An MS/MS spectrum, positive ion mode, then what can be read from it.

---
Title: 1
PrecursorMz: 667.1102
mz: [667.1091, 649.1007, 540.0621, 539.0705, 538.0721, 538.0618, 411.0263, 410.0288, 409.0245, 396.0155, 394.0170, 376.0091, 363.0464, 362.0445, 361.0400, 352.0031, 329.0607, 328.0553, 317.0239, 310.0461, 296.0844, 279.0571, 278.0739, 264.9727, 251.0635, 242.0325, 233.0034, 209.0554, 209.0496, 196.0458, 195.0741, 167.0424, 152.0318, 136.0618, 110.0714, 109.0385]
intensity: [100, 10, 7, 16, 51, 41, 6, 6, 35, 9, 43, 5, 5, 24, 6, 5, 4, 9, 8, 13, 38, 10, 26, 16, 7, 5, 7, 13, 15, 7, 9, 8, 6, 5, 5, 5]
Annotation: Neutral losses: C5H7NO3 to 538.0721. Low-mass fragments fit 136.0618 C5H6N5+, 110.0714 C5H8N3+. Eluted at 745 s. Collision energy 15.

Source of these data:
Mass spectrometer: Waters SYNAPT G2-S
